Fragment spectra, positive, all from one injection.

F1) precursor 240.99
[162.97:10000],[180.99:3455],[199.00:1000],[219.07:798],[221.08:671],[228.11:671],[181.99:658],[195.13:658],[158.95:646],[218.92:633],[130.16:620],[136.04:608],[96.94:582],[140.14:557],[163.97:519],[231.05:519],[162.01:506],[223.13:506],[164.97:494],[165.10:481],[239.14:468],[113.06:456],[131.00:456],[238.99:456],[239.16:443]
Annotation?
Reads as inorganic or metal-containing ion. A better scan would help confirm this. Estimated probability 0.71. Observed at 3.6 min.

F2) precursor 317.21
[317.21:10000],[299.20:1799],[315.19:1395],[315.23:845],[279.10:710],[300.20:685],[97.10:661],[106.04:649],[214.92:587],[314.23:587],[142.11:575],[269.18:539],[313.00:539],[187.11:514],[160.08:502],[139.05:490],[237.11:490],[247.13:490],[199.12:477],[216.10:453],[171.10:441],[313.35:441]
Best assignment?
Tentative composition C20H29O3+. A better scan would help confirm this. Observed at 4.9 min.

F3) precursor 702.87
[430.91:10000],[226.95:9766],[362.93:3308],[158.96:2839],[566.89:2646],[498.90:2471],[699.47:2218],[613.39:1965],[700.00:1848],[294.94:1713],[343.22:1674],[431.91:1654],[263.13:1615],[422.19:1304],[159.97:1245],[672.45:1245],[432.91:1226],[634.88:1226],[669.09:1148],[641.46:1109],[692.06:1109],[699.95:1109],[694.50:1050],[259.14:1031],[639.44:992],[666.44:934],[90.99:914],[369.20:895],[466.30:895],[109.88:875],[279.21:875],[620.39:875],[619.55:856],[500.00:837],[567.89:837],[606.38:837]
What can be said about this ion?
Reads as salt cluster ion (C10H6O16F6Na9+). A better scan would help confirm this. Estimated probability 0.87. Observed at 8.0 min.

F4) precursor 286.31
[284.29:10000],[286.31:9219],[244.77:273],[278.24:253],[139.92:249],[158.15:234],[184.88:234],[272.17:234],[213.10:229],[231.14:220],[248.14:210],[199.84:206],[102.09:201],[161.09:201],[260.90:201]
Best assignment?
Tentative composition C18H40NO+. A better scan would help confirm this. Observed at 6.7 min.

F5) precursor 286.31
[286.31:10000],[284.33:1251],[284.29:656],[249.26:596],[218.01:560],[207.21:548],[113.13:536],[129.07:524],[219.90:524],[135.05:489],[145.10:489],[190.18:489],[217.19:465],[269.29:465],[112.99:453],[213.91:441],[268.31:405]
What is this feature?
Tentative composition C18H40NO+. A better scan would help confirm this. Observed at 6.0 min.

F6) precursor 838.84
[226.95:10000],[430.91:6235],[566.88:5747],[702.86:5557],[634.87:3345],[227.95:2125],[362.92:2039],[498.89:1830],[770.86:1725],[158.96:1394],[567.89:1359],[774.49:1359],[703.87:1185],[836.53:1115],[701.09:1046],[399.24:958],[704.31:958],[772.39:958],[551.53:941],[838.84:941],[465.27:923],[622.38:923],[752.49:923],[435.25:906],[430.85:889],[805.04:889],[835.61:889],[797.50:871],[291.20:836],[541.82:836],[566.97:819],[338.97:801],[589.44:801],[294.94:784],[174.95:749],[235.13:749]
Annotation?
Reads as salt cluster ion (C12H8O20F6Na11+). A better scan would help confirm this. Estimated probability 0.71. Observed at 8.2 min.

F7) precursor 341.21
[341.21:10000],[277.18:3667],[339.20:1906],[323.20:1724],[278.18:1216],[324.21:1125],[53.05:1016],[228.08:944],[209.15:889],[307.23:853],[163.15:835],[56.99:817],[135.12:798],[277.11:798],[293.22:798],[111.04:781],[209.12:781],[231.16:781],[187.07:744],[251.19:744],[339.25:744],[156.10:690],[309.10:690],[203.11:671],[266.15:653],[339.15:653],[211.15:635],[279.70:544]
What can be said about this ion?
Tentative composition C20H30NaO3+. This ion alone may not settle the call. Observed at 5.0 min.

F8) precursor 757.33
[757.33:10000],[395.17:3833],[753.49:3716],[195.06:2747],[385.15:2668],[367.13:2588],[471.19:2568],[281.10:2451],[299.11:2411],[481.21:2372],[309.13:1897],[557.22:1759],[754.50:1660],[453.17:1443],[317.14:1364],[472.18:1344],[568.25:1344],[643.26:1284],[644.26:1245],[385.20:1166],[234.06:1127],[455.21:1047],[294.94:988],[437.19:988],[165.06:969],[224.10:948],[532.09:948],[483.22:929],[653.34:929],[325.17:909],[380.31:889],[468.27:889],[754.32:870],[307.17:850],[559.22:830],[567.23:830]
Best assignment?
Tentative composition C34H54NaO17+. A better scan would help confirm this. Estimated probability 0.69. Observed at 5.0 min.
Candidates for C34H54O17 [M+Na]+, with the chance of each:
CCOC(=O)CC(C)OC(=O)CC(C)OC(=O)CC(C)OC(=O)CC(C)OC(=O)CC(C)OC(=O)CC(C)OC(=O)CC(C)OC(=O)CC(C)O (in silico) (0.08)
CC(CC(=O)O)OC(=O)CC(C)OC(=O)CC(C)OC(=O)CC(C)OC(=O)CC(C)OC(=O)CC(C)OC(=O)CC(C)OC(=O)CC(O)C(C)C (in silico) (0.03)
something else (0.89)

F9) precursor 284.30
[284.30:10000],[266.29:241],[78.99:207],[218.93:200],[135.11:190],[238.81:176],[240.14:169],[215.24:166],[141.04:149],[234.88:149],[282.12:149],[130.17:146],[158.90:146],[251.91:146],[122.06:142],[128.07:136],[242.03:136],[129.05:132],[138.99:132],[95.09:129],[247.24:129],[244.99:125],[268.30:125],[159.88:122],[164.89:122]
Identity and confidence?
Tentative composition C18H38NO+. A better scan would help confirm this. Observed at 7.6 min.

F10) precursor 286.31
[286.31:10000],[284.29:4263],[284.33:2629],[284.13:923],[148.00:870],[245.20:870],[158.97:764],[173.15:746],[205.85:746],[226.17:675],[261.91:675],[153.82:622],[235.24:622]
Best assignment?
Tentative composition C18H40NO+. A better scan would help confirm this. Observed at 7.5 min.

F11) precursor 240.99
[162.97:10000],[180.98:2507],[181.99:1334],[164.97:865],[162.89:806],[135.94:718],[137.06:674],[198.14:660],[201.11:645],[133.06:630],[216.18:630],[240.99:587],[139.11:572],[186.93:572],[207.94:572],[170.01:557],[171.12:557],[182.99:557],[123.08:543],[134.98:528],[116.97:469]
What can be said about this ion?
Reads as inorganic or metal-containing ion. Estimated probability 0.80. Observed at 1.1 min.

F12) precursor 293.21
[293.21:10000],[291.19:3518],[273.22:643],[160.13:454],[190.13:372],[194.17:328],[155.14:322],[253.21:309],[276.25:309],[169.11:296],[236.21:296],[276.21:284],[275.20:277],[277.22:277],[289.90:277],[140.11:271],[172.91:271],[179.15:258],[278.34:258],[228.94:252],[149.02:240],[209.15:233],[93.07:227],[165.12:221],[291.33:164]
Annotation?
Tentative composition C18H29O3+. A better scan would help confirm this. Observed at 5.2 min.

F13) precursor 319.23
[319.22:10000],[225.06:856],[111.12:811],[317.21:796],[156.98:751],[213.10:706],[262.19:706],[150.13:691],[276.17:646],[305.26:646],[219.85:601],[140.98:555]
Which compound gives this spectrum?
Tentative composition C20H31O3+. A better scan would help confirm this. Observed at 5.5 min.

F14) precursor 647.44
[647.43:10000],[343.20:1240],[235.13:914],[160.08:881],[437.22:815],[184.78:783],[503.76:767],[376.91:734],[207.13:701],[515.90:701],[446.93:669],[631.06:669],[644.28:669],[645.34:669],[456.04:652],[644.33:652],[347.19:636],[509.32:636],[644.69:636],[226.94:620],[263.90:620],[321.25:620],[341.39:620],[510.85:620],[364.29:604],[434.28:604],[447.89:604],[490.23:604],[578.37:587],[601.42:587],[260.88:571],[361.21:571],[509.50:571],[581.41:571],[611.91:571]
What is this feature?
Tentative composition C34H63O11+. A better scan would help confirm this. Observed at 6.2 min.

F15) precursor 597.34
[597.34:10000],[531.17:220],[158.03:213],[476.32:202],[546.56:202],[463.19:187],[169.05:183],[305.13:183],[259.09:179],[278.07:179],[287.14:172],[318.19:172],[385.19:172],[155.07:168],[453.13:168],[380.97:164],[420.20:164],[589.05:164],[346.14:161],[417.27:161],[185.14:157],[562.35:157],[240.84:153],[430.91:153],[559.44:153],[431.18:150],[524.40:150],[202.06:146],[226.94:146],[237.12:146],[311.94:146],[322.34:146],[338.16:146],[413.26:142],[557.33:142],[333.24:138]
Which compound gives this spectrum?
Tentative composition C30H54KO9+. This ion alone may not settle the call. Observed at 6.1 min.

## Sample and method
Organism: Cyanobacteria
MS platform: maXis
Preparation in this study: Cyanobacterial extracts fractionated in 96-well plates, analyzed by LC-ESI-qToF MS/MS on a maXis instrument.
Method: LC-ESI-qToF MS/MS, maXis
Data set: Cyanobacteria
